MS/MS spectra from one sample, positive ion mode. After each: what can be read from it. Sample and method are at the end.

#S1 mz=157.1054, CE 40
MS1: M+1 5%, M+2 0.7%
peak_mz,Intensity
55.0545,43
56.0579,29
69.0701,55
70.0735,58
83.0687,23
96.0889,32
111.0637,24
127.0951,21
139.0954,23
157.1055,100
Composition C8H14NO2+; not identified further. What was isolated is the M+1 isotope of that ion. Elutes at 237 s.

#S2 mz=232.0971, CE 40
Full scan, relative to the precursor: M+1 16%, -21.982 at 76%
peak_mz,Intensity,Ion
55.0545,49,C4H7+
95.0494,64,C6H7O+
98.0966,73,
101.0602,19,C5H9O2+
126.0917,100,
144.0816,26,C10H10N+
144.1023,22,
151.0631,30,C8H9NO2+•
188.0721,29,C11H10NO2+
232.0969,95,precursor
Ion formula probably C13H14NO3+. Elutes at 242 s.

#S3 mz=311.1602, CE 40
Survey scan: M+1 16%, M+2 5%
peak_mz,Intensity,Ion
55.0546,100,C4H7+
59.0495,14,C3H7O+
82.0654,13,C5H8N+
101.0600,18,C5H9O2+
111.0557,22,C5H7N2O+
112.0396,43,C5H6NO2+
149.0713,7,C8H9N2O+
193.0974,23,C10H13N2O2+
211.1081,11,C10H15N2O3+
311.1607,7,precursor
Likely formula C15H22N2O5 ([M+H]+, ion C15H23N2O5+). Elutes at 244 s.
Possible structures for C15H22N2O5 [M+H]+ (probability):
  5-[[3-(4-carboxybutoxy)-2-pyridinyl]amino]pentanoic acid, O=C(O)CCCCNc1ncccc1OCCCCC(=O)O (0.33)
  O=C(O)CCCCN(CCCCC(=O)O)c1ncccc1O (in silico) (0.04)
  something else (0.63)

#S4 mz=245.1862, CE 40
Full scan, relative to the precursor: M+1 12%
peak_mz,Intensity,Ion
69.0702,14,C5H9+
86.0967,100,C5H12N+
132.1021,1,
[M+H]+ of C12H24N2O3; a weak lead is H-Leu-Ile-OH, CCC(C)C(NC(=O)C(N)CC(C)C)C(=O)O or something close to it. Likely class: Carboxylic acids and derivatives. Elutes at 250 s.
Possible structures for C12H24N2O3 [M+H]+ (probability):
  Isoleucylisoleucine, CCC(C)C(N)C(=O)NC(C(=O)O)C(C)CC (0.06)
  Leucylleucine, CC(C)CC(N)C(=O)NC(CC(C)C)C(=O)O (0.05)
  H-Leu-Ile-OH, CCC(C)C(NC(=O)C(N)CC(C)C)C(=O)O (0.05)
  H-Ile-Leu-OH, CCC(C)C(N)C(=O)NC(CC(C)C)C(=O)O (0.04)
  something else (0.80)

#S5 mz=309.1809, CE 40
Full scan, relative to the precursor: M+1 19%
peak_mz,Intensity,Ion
55.0546,100,C4H7+
59.0495,16,C3H7O+
83.0496,10,C5H7O+
101.0601,26,C5H9O2+
109.0763,22,C6H9N2+
121.0760,5,C7H9N2+
135.0919,6,C8H11N2+
147.0919,24,C9H11N2+
209.1286,30,C11H17N2O2+
309.1819,9,precursor
Ion formula probably C16H25N2O4+. Elutes at 251 s.

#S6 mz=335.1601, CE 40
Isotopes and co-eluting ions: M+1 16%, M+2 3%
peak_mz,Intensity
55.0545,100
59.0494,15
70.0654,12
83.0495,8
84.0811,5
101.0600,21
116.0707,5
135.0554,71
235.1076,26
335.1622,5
Tentative formulas, best first: C17H23N2O5+ (score 0.85, explains 90%). If C17H23N2O5+: assigned ions: 235.1076 C12H15N2O3+, 135.0554 C7H7N2O+, 116.0707 C5H10NO2+, 101.0600 C5H9O2+, 84.0811 C5H10N+, 83.0495 C5H7O+, 70.0654 C4H8N+, 59.0494 C3H7O+, 55.0545 C4H7+. Elutes at 255 s.

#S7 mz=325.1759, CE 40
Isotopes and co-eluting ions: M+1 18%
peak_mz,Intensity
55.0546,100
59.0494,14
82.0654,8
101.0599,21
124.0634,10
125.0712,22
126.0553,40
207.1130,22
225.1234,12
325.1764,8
Tentative formulas, best first: C16H25N2O5+ (score 0.74, explains 100%). The first would be C16H24N2O5 as [M+H]+. If C16H25N2O5+: fragment formulas: 225.1234 C11H17N2O3+, 207.1130 C11H15N2O2+, 126.0553 C6H8NO2+, 125.0712 C6H9N2O+, 101.0599 C5H9O2+, 82.0654 C5H8N+, 59.0494 C3H7O+, 55.0546 C4H7+. Elutes at 257 s.

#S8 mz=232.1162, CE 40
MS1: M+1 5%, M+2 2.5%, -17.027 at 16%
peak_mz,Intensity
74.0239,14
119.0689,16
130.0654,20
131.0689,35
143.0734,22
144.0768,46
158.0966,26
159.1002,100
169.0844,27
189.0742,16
Composition C13H15N2O2+; not identified further. What was isolated is the M+1 isotope of that ion. Elutes at 263 s.

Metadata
Organism: Homo sapiens
Instrument: Thermo Fusion Tribrid Orbitrap
Study design: Untargeted metabolomics of human feces was used to find candidate activators of the aryl hydrocarbon receptor produced by gut microbiota. Feces came from people at risk for cardiovascular disease in a crossover feeding trial with defined diets.
Extract: 80% methanol with 0.1% formic acid
Material: feces
Run details: chromatography: Reversed phase; BEH C18 column (2.1 × 100 mm, 1.7 µm particle size; ); treatment: defined diet
Dataset: Global profiling for human feces
